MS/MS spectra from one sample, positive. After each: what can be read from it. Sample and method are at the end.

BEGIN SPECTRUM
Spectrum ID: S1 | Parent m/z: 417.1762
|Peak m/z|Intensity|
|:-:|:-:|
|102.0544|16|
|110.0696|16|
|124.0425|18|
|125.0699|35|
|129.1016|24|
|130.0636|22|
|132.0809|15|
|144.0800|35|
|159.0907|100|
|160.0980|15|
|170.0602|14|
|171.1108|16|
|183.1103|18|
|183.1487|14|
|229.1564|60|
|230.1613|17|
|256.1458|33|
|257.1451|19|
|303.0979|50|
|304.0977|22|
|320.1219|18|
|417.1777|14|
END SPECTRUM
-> Main product ions: 303.0979 C15H15N2O5+, 159.0907 C10H11N2+. Tentatively O=C(O)CC(NC(=O)C(Cc1c[nH]c2ccccc12)NC(=O)C1CCCN1)C(=O)O or a related isomer (C20H24N4O6, [M+H]+). (p = 0.70). It comes off at 2.4 min.
Possible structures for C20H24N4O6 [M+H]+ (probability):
O=C(O)CC(NC(=O)C(Cc1c[nH]c2ccccc12)NC(=O)C1CCCN1)C(=O)O, p=70%
something else, p=30%

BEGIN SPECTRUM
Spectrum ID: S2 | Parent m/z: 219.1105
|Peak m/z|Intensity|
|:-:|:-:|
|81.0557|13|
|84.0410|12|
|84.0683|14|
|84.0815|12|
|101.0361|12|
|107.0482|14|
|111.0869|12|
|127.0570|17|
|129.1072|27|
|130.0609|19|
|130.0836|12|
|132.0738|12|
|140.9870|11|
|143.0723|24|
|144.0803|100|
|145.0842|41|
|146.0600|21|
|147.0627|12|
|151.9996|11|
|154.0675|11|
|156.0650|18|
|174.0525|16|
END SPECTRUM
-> Neutral losses: C2H7N to 174.0525, C2H5NO2 to 144.0803. Tentative composition C12H15N2O2+. A better scan would help confirm this. Much of the strong signal is not assigned to this ion. It comes off at 2.0 min.

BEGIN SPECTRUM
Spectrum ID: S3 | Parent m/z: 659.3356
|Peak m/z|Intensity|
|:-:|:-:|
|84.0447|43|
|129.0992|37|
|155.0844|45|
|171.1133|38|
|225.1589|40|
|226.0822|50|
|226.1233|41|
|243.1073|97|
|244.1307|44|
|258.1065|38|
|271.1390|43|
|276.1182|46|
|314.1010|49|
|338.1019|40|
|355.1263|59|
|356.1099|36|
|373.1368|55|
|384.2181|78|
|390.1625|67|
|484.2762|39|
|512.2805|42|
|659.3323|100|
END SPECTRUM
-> Likely formula C27H46N8O11 ([M+H]+, ion C27H47N8O11+). A better scan would help confirm this. (p = 0.83). It comes off at 2.4 min.
Possible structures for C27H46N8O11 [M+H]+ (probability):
CCC(C)C(N)C(=O)NCC(=O)NC(C(=O)NC(CC(N)=O)C(=O)NC(CCC(N)=O)C(=O)NC(CCC(=O)O)C(=O)O)C(C)C (in silico), p=13%
something else, p=87%

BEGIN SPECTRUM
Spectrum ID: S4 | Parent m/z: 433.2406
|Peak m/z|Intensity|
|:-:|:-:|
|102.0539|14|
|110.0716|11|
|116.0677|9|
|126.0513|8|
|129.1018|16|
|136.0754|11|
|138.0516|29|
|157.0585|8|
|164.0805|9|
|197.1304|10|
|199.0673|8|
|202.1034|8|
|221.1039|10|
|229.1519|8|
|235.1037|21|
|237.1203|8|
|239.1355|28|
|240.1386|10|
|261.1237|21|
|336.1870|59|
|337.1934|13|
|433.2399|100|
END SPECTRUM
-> Likely formula C20H34N4O5 ([M+Na]+, ion C20H34N4NaO5+). A better scan would help confirm this. (p = 0.85). It comes off at 2.3 min.
Possible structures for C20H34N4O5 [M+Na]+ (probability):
CC(C)C(N)C(=O)NC(C(=O)N1CCCC1C(=O)N1CCCC1C(=O)O)C(C)C, p=34%
something else, p=66%

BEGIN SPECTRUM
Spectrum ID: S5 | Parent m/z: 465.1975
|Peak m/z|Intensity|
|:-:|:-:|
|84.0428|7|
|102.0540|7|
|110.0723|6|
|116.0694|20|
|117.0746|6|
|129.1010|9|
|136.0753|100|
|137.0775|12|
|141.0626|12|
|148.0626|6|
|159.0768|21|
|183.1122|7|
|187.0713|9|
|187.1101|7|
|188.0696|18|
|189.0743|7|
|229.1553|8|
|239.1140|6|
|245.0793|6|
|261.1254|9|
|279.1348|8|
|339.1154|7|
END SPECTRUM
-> Likely formula C21H28N4O8 ([M+H]+, ion C21H29N4O8+). A better scan would help confirm this. (p = 0.88). It comes off at 2.2 min.

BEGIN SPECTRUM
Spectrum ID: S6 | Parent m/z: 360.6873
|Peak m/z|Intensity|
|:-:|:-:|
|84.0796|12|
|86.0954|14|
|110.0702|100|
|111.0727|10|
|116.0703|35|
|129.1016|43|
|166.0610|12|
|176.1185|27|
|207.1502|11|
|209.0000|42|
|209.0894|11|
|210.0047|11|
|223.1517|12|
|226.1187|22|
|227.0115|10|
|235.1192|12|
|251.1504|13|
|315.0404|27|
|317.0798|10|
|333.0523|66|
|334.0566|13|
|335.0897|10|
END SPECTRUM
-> Low-mass fragments fit 116.0703 C5H10NO2+, 86.0954 C5H12N+, 84.0796 C5H10N+. No confident formula. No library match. It comes off at 2.3 min.

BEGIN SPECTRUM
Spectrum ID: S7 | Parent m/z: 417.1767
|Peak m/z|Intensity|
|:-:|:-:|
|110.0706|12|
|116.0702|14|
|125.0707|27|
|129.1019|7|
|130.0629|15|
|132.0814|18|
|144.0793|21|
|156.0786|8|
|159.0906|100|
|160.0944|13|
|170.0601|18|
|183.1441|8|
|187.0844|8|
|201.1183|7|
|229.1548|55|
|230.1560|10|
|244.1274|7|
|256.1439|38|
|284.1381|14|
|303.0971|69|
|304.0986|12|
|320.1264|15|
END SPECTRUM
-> Assigned ions: 303.0971 C15H15N2O5+, 256.1439 C15H18N3O+, 159.0906 C10H11N2+, 125.0707 C6H9N2O+. Likely O=C(O)CC(NC(=O)C(Cc1c[nH]c2ccccc12)NC(=O)C1CCCN1)C(=O)O or a close isomer (C20H24N4O6, [M+H]+). (p = 0.73). It comes off at 2.6 min.
Possible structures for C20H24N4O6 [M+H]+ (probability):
O=C(O)CC(NC(=O)C(Cc1c[nH]c2ccccc12)NC(=O)C1CCCN1)C(=O)O, p=73%
something else, p=27%

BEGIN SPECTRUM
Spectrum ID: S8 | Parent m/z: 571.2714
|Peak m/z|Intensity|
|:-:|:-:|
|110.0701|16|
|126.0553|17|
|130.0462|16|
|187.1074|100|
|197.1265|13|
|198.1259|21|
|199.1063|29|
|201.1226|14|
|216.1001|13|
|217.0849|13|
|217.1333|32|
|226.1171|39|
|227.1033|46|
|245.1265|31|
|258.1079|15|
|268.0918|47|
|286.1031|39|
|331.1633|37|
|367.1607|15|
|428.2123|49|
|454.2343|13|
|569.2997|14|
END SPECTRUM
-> Likely formula C24H38N6O10 ([M+H]+, ion C24H39N6O10+). A better scan would help confirm this. (p = 0.76). It comes off at 2.4 min.

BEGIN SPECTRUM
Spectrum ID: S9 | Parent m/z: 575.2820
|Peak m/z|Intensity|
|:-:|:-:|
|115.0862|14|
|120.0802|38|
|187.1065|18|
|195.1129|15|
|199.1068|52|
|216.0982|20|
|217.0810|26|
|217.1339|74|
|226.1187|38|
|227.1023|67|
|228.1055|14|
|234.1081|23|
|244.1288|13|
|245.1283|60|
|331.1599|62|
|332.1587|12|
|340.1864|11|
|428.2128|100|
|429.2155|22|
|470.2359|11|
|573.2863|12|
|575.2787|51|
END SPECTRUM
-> Fragments: 245.1283 C14H17N2O2+, 217.1339 C13H17N2O+. Likely NC(=O)CCC(NC(=O)C1CCCN1C(=O)C1CCCN1C(=O)C(N)Cc1ccccc1)C(=O)NC(CO)C(=O)O or a close isomer (C27H38N6O8, [M+H]+). Likely class: Polypeptides. (p = 0.70). It comes off at 2.0 min.
Possible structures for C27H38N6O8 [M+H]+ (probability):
NC(=O)CCC(NC(=O)C1CCCN1C(=O)C1CCCN1C(=O)C(N)Cc1ccccc1)C(=O)NC(CO)C(=O)O, p=70%
something else, p=30%

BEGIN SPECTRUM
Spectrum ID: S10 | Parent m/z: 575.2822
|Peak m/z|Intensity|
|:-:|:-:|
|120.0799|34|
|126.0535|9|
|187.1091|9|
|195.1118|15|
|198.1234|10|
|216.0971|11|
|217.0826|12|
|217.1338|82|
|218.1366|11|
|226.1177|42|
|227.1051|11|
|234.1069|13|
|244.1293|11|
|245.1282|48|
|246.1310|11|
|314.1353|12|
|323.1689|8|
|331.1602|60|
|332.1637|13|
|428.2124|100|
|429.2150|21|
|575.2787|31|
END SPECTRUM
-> Main product ions: 245.1282 C14H17N2O2+, 217.1338 C13H17N2O+. Likely NC(=O)CCC(NC(=O)C1CCCN1C(=O)C1CCCN1C(=O)C(N)Cc1ccccc1)C(=O)NC(CO)C(=O)O or a close isomer (C27H38N6O8, [M+H]+). Likely class: Polypeptides. (p = 0.75). It comes off at 2.6 min.
Possible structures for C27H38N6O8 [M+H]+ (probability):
NC(=O)CCC(NC(=O)C1CCCN1C(=O)C1CCCN1C(=O)C(N)Cc1ccccc1)C(=O)NC(CO)C(=O)O, p=75%
something else, p=25%

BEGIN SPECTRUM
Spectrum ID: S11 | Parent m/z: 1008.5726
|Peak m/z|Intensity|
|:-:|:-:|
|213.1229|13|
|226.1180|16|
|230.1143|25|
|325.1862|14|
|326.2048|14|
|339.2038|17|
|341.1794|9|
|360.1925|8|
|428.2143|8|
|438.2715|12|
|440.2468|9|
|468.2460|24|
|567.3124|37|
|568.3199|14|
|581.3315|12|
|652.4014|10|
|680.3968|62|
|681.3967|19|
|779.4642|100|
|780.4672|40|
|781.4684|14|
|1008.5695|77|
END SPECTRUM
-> Tentatively CCC(C)C(NC(=O)C(CCC(=O)O)NC(=O)C(CC(C)C)NC(=O)C(CCC(N)=O)NC(=O)C1CCCN1C(=O)C(N)C(C)C)C(=O)NC(C(=O)N1CCCC1C(=O)NC(CC(N)=O)C(=O)O)C(C)C or a related isomer (C46H77N11O14, [M+H]+). (p = 0.62). It comes off at 3.7 min.
Possible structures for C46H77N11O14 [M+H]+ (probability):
CCC(C)C(NC(=O)C(CCC(=O)O)NC(=O)C(CC(C)C)NC(=O)C(CCC(N)=O)NC(=O)C1CCCN1C(=O)C(N)C(C)C)C(=O)NC(C(=O)N1CCCC1C(=O)NC(CC(N)=O)C(=O)O)C(C)C, p=62%
something else, p=38%

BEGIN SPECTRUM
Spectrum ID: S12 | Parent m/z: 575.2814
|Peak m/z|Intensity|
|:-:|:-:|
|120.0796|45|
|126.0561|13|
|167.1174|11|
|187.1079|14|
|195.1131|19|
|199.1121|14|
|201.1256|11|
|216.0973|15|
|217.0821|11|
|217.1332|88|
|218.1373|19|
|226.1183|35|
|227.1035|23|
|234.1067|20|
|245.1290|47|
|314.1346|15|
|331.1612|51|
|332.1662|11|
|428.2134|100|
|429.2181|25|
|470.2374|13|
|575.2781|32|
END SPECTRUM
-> Likely NC(=O)CCC(NC(=O)C1CCCN1C(=O)C1CCCN1C(=O)C(N)Cc1ccccc1)C(=O)NC(CO)C(=O)O or a close isomer (C27H38N6O8, [M+H]+). Likely class: Polypeptides. (p = 0.74). It comes off at 2.4 min.
Possible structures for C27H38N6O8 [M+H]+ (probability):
NC(=O)CCC(NC(=O)C1CCCN1C(=O)C1CCCN1C(=O)C(N)Cc1ccccc1)C(=O)NC(CO)C(=O)O, p=74%
something else, p=26%

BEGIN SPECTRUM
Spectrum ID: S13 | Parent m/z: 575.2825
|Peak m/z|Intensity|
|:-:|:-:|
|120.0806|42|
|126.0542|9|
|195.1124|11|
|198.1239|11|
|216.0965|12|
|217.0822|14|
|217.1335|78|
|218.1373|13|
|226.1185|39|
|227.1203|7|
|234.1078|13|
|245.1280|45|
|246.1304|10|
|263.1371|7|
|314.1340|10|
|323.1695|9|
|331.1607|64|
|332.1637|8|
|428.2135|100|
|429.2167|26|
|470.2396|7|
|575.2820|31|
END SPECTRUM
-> Assigned ions: 245.1280 C14H17N2O2+, 217.1335 C13H17N2O+. Likely NC(=O)CCC(NC(=O)C1CCCN1C(=O)C1CCCN1C(=O)C(N)Cc1ccccc1)C(=O)NC(CO)C(=O)O or a close isomer (C27H38N6O8, [M+H]+). Likely class: Polypeptides. (p = 0.76). It comes off at 2.8 min.
Possible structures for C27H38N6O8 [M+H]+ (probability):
NC(=O)CCC(NC(=O)C1CCCN1C(=O)C1CCCN1C(=O)C(N)Cc1ccccc1)C(=O)NC(CO)C(=O)O, p=76%
something else, p=24%

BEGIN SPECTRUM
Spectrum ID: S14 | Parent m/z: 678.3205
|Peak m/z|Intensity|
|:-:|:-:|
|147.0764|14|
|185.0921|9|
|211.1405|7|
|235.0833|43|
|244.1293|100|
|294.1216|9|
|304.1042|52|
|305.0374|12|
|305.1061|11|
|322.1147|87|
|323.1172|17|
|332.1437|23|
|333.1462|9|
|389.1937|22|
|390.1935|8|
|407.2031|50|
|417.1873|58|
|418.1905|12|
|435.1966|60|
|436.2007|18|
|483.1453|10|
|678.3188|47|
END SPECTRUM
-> Main product ions: 483.1453 C18H23N6O10+, 185.0921 C8H13N2O3+, 147.0764 C5H11N2O3+. Tentative composition C29H44N9O10+. (p = 0.61). It comes off at 2.1 min.

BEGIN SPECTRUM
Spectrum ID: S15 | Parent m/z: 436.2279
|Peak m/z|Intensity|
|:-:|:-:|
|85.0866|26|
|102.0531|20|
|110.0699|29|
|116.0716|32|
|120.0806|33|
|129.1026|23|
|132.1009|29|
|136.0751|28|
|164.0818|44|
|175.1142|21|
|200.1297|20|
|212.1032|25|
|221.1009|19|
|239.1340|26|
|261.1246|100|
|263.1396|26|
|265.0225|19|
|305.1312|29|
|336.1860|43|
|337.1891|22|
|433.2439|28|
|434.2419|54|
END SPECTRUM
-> Low-mass fragments fit 116.0716 C5H10NO2+, 102.0531 C4H8NO2+. No confident formula. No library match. It comes off at 2.3 min.

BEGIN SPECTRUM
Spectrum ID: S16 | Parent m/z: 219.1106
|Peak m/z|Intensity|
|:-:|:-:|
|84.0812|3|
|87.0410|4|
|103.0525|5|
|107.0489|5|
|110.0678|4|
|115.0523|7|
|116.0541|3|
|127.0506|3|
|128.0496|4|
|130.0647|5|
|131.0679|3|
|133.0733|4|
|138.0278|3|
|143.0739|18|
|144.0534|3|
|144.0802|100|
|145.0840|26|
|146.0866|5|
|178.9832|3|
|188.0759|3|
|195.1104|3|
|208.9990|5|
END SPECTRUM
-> Neutral losses: C2H5NO2 to 144.0802. Likely formula C12H14N2O2 ([M+H]+, ion C12H15N2O2+). A better scan would help confirm this. (p = 0.77). It comes off at 2.1 min.

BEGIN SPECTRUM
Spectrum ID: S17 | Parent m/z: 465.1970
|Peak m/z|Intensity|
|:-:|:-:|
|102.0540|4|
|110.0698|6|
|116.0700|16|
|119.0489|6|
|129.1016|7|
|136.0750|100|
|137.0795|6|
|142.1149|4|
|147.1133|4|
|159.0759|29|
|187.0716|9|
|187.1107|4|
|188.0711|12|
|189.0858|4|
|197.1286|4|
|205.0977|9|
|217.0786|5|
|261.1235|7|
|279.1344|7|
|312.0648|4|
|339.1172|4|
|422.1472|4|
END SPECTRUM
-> Likely formula C21H28N4O8 ([M+H]+, ion C21H29N4O8+). A better scan would help confirm this. (p = 0.90). It comes off at 2.2 min.

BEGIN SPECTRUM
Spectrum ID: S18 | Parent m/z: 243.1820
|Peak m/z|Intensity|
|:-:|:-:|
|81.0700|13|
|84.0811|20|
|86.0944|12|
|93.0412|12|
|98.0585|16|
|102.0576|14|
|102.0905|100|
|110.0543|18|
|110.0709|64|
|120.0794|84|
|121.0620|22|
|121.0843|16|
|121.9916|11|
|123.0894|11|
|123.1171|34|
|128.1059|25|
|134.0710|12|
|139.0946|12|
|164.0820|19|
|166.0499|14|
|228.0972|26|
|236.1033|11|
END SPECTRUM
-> Low-mass fragments fit 84.0811 C5H10N+. Ranked ion formulas (unconfirmed): C11H23N4O2+ (score 0.10, explains 64%). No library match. It comes off at 2.2 min.

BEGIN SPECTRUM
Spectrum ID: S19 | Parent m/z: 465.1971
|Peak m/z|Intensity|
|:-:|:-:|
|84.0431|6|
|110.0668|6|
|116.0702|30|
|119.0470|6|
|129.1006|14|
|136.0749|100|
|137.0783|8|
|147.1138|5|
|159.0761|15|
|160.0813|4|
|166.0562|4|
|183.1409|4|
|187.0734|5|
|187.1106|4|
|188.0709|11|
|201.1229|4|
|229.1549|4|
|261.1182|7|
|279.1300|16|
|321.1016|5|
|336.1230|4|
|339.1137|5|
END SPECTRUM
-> Likely formula C21H28N4O8 ([M+H]+, ion C21H29N4O8+). A better scan would help confirm this. (p = 0.93). It comes off at 2.3 min.

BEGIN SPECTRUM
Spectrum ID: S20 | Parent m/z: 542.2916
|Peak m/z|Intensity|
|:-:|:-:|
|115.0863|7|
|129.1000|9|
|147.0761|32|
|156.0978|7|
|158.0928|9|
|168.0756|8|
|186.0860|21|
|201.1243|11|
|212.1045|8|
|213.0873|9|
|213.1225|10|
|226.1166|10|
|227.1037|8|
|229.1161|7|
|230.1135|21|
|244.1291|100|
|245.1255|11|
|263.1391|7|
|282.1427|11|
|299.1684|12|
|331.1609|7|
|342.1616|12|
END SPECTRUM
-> Likely formula C23H39N7O8 ([M+H]+, ion C23H40N7O8+). Likely class: Polypeptides. A better scan would help confirm this. (p = 0.88). It comes off at 2.6 min.
Possible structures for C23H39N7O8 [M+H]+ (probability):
CC(C)CC(NC(=O)CNC(=O)C(N)CCC(N)=O)C(=O)N1CCCC1C(=O)NC(CCC(N)=O)C(=O)O (in silico), p=8%
CCC(C)C(NC(=O)CNC(=O)C(N)CCC(N)=O)C(=O)N1CCCC1C(=O)NC(CCC(N)=O)C(=O)O (in silico), p=3%
something else, p=89%

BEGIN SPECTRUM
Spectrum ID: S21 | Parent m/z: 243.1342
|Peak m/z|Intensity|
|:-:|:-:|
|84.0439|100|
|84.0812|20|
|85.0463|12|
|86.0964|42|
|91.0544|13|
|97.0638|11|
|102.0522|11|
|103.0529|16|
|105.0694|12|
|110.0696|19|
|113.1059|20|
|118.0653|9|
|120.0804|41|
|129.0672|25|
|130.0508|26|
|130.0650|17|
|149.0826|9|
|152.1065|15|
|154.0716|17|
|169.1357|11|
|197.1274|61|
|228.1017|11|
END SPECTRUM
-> Neutral losses: CH2O2 to 197.1274, C2H2O3 to 169.1357. Peaks explained: 197.1274 C10H17N2O2+, 84.0439 C4H6NO+. Likely formula C11H18N2O4 ([M+H]+, ion C11H19N2O4+). Likely class: Carboxylic acids and derivatives. (p = 0.81). It comes off at 2.7 min.
Possible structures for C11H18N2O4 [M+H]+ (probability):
Pyroglutamylleucine, CC(C)CC(NC(=O)C1CCC(=O)N1)C(=O)O, p=15%
something else, p=85%

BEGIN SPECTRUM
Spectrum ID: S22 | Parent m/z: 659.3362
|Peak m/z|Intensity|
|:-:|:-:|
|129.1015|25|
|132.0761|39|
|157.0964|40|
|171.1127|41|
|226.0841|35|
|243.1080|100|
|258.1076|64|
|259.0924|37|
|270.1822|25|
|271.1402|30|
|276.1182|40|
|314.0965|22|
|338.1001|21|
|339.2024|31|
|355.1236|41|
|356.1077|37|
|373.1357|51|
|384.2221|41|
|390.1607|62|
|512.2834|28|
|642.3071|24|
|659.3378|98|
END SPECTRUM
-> Neutral losses: NH3 to 642.3071. Fragments: 171.1127 C8H15N2O2+, 132.0761 C4H10N3O2+, 129.1015 C6H13N2O+. Likely formula C27H46N8O11 ([M+H]+, ion C27H47N8O11+). (p = 0.88). It comes off at 2.7 min.
Possible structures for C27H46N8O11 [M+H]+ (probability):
CCC(C)C(N)C(=O)NCC(=O)NC(C(=O)NC(CC(N)=O)C(=O)NC(CCC(N)=O)C(=O)NC(CCC(=O)O)C(=O)O)C(C)C (in silico), p=16%
something else, p=84%

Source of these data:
Source given for the study: environmental samples
Acquired on: maXis
Preparation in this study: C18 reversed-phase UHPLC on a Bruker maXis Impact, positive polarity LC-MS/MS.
Setting: cave
Material: bacterial isolate
Data set: Cave Bacteria Metabolic Profiling
Tags: Cave Bacteria
